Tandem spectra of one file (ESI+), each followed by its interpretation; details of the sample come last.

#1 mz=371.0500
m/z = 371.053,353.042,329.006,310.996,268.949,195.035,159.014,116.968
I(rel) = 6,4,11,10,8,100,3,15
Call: Likely metal adduct ion. A better scan would help confirm this. Confidence 0.67. Elutes at 1274 s.

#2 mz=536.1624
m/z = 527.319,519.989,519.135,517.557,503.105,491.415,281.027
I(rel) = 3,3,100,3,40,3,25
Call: Likely siloxane background ion. A better scan would help confirm this. Confidence 0.93. Elutes at 1284 s.

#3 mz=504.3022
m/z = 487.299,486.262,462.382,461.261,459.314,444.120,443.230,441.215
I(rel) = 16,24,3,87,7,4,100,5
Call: Ion formula C23H48NNaO7P+; adduct and structure open. A better scan would help confirm this. Much of the strong signal is not assigned to this ion. Elutes at 1293 s.

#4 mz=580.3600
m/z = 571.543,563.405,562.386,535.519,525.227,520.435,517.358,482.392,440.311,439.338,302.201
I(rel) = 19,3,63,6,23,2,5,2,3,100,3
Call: Ion formula C28H55NO9P+; adduct and structure open. A better scan would help confirm this. Much of the strong signal is not assigned to this ion. Elutes at 1296 s.

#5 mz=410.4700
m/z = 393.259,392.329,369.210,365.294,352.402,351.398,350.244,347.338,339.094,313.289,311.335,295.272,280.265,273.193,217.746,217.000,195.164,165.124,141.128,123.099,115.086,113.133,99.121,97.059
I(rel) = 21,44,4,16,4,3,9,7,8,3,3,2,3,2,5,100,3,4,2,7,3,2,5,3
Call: Ion formula probably C28H60N+. Elutes at 1301 s.

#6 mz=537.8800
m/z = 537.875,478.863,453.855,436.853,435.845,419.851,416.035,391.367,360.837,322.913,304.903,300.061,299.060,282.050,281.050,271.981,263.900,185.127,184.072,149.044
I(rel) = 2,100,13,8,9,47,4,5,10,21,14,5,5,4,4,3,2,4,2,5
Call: Likely inorganic or metal-containing ion. Confidence 0.80. Elutes at 1307 s.

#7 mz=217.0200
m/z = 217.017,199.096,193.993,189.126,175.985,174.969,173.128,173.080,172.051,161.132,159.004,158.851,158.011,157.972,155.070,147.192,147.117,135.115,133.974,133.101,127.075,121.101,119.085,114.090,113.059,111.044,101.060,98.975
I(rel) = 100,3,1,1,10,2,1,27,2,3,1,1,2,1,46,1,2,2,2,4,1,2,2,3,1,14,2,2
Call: No formula scored well. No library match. Elutes at 1311 s.

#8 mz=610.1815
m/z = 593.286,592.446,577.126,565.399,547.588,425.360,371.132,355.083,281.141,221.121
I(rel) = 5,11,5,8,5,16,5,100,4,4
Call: Likely siloxane background ion. A better scan would help confirm this. Confidence 0.93. Elutes at 1314 s.

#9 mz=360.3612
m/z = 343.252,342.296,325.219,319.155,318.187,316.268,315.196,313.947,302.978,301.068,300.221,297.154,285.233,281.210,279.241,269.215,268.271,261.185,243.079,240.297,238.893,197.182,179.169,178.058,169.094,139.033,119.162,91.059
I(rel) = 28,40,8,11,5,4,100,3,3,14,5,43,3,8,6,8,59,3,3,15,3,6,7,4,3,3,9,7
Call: Ion formula probably C25H46N+. A better scan would help confirm this. Much of the strong signal is not assigned to this ion. Elutes at 1318 s.

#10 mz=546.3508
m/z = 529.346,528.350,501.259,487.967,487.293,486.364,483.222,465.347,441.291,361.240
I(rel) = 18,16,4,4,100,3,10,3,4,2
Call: Ion formula C26H54NNaO7P+; adduct and structure open. A better scan would help confirm this. Much of the strong signal is not assigned to this ion. Elutes at 1320 s.

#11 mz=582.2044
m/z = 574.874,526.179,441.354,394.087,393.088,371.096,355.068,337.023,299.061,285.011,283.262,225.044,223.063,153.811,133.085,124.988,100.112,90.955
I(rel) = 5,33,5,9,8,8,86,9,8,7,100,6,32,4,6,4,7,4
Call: Likely siloxane background ion. Confidence 0.95. Elutes at 1324 s.

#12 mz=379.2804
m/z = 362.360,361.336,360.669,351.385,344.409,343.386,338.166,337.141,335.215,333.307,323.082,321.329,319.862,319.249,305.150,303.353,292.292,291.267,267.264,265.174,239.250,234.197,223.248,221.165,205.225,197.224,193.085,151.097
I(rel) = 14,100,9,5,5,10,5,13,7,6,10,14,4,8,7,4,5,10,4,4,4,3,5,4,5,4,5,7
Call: Ion formula C21H40NaO4+; adduct and structure open. This ion alone may not settle the call. Much of the strong signal is not assigned to this ion. Elutes at 1329 s.

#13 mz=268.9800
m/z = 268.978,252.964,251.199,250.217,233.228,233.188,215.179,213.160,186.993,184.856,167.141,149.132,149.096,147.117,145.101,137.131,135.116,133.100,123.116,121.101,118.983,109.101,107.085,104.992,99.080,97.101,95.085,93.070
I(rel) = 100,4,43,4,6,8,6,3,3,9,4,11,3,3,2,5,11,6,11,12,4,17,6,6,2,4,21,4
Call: No formula scored well. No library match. Elutes at 1334 s.

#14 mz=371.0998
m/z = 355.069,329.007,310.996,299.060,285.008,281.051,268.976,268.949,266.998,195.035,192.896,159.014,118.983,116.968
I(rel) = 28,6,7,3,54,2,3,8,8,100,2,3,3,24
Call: Likely siloxane background ion. Confidence 0.95. Elutes at 1337 s.

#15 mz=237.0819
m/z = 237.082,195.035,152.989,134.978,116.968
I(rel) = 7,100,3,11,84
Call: Reads as calcium adduct ion (CaC8H21O3S+). Confidence 0.93. Elutes at 1338 s.

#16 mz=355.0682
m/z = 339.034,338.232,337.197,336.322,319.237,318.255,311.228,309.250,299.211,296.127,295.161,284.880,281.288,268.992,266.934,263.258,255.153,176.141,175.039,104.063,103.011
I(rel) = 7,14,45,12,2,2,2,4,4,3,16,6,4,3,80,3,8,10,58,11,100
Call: Likely siloxane background ion. A better scan would help confirm this. Confidence 0.93. Elutes at 1347 s.

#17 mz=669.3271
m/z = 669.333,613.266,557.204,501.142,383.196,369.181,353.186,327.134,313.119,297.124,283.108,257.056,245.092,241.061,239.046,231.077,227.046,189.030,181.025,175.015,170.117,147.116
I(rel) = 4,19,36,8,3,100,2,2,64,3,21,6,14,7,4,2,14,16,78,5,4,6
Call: Neutral losses: C4H8 to 613.266. Small ions: 147.116 C11H15+. Tentative formulas, best first: C41H46N2NaO5+, score 0.17. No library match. Elutes at 1350 s.

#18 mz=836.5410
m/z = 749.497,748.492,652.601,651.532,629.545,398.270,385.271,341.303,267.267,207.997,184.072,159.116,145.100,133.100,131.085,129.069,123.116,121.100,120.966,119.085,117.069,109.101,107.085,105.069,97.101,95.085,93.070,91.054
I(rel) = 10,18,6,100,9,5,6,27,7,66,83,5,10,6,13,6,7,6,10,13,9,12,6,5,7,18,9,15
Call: Tentatively the lipid PS 40:6 (C46H78NO10P, [M+H]+). Confidence 0.68. Elutes at 1351 s.
Fragment ions: 91.054 C7H7+; 93.070 C7H9+; 95.085 C7H11+; 97.101 C7H13+; 105.069 C8H9+; 107.085 C8H11+; 109.101 C8H13+; 117.069 C9H9+; 119.085 C9H11+; 121.100 C9H13+; 123.116 C9H15+; 129.069 C10H9+; 131.085 C10H11+; 133.100 C10H13+; 145.100 C11H13+; 159.116 C12H15+; 184.072 C5H15NO4P+; 267.267 C18H35O+; 341.303 C21H41O3+; 629.545 C41H73O4+; 652.601 C44H78NO2+; 748.492 C42H71NO8P+ loss of C4H8O2

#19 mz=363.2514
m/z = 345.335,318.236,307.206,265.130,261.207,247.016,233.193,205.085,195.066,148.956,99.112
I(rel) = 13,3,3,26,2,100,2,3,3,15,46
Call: Ion formula C22H35O4+; adduct and structure open. A better scan would help confirm this. Much of the strong signal is not assigned to this ion. Elutes at 1365 s.

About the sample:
Sample origin: Mus musculus
Acquired on: LTQ Orbitrap Velos
Material: lung
Method: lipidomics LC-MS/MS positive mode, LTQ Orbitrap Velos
Time: 1 days
Project: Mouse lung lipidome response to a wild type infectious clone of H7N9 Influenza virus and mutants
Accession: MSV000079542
